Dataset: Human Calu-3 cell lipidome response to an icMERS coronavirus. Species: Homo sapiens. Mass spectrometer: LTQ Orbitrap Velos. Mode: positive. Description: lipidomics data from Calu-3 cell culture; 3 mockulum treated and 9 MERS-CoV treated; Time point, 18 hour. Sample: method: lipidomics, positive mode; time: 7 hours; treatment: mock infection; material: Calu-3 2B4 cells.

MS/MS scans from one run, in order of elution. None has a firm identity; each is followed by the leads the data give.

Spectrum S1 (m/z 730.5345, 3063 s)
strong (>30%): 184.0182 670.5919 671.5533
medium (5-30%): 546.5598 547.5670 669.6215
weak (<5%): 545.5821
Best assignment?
Best ion formula, uncertain: C40H77NO8P+. A better scan would help confirm this. Some main peaks are unassigned, so the spectrum may be mixed.

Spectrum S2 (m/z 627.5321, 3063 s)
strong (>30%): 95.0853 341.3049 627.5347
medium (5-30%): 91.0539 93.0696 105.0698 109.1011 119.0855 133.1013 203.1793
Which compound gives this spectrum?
Best ion formula, uncertain: C41H71O4+.
Assigned peaks: m/z 91.0539 C7H7+; m/z 93.0696 C7H9+; m/z 95.0853 C7H11+; m/z 105.0698 C8H9+; m/z 109.1011 C8H13+; m/z 119.0855 C9H11+; m/z 133.1013 C10H13+; m/z 203.1793 C15H23+; m/z 341.3049 C21H41O3+; m/z 627.5347 precursor

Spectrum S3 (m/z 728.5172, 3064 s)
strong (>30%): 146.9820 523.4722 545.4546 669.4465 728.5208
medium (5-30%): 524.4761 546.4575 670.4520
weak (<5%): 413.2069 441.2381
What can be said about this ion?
C38H76NNaO8P+; most likely C38H76NO8P as [M+Na]+. No structure assigned. Likely class: Glycerophospholipids.
Assigned peaks: m/z 146.9820 C2H5NaO4P+; m/z 523.4722 C33H63O4+; m/z 669.4465 C35H67NaO8P+ loss of C3H9N; m/z 728.5208 precursor

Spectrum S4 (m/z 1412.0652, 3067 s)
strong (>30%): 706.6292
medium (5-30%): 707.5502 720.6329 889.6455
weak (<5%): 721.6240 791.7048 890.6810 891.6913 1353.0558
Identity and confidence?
Best ion formula, uncertain: C76H153N2O16P2+. This ion alone may not settle the call. Some main peaks are unassigned, so the spectrum may be mixed.

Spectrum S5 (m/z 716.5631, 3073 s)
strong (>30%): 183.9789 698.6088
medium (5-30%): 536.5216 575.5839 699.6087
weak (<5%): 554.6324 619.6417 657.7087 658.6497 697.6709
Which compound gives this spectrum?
Best ion formula, uncertain: C40H78NO9+. A better scan would help confirm this. Some main peaks are unassigned, so the spectrum may be mixed.

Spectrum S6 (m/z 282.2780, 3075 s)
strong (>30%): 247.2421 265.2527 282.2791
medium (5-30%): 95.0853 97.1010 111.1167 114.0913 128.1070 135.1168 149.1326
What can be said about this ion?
A weak lead: FA 18:1 amide, C18H35NO, [M+H]+.
Assigned peaks: m/z 95.0853 C7H11+; m/z 97.1010 C7H13+; m/z 111.1167 C8H15+; m/z 114.0913 C6H12NO+; m/z 128.1070 C7H14NO+; m/z 135.1168 C10H15+; m/z 149.1326 C11H17+; m/z 247.2421 C18H31+ loss of H2O + NH3; m/z 265.2527 C18H33O+ loss of NH3; m/z 282.2791 precursor

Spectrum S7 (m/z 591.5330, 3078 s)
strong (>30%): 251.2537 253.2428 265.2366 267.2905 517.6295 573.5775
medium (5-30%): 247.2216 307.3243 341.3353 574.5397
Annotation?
Best ion formula, uncertain: C38H71O4+. A better scan would help confirm this.

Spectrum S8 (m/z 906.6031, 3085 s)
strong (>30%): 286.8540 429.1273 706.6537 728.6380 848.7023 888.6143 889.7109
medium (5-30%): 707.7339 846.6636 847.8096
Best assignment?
Best ion formula, uncertain: C47H89NO13P+. A better scan would help confirm this. Some main peaks are unassigned, so the spectrum may be mixed.

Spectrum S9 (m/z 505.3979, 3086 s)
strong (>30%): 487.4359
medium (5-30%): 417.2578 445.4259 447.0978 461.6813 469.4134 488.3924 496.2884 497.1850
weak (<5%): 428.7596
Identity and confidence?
Best ion formula, uncertain: C30H53N2O4+. A better scan would help confirm this.

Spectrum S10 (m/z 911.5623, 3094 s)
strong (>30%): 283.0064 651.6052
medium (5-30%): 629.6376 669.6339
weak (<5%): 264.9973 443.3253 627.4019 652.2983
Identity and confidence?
C47H85NaO13P+; most likely C47H85O13P as [M+Na]+. No structure assigned. A better scan would help confirm this.

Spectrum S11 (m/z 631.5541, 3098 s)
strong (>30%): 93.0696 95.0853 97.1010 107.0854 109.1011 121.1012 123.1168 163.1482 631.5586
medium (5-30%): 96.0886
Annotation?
By mass alone: 163.1482 C12H19+, 123.1168 C9H15+, 121.1012 C9H13+, 109.1011 C8H13+, 107.0854 C8H11+, 97.1010 C7H13+, 95.0853 C7H11+, 93.0696 C7H9+. Candidate ion formulas, none certain: C43H71N2O+ (score 0.21, explains 77%). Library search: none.

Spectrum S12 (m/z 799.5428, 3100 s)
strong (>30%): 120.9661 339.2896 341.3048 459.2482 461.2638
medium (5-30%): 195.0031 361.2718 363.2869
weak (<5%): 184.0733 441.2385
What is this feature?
Best ion formula, uncertain: C42H81NaO10P+.
Assigned peaks: m/z 195.0031 C3H9NaO6P+; m/z 339.2896 C21H39O3+; m/z 341.3048 C21H41O3+; m/z 361.2718 C21H38NaO3+; m/z 363.2869 C21H40NaO3+; m/z 459.2482 C21H41NaO7P+; m/z 461.2638 C21H43NaO7P+

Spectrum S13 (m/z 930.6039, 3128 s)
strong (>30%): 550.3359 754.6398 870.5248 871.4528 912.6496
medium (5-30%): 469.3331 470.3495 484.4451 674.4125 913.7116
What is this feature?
Best ion formula, uncertain: C49H89NO13P+. A better scan would help confirm this.

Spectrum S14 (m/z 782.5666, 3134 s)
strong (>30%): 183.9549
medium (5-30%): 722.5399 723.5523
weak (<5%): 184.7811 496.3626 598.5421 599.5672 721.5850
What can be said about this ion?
Best ion formula, uncertain: C44H81NO8P+. Likely class: Glycerophospholipids. A better scan would help confirm this.

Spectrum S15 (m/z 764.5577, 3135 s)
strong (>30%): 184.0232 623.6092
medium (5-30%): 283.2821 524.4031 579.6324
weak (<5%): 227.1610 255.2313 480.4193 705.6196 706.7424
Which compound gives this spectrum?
Best ion formula, uncertain: C44H79NO7P+. A better scan would help confirm this.
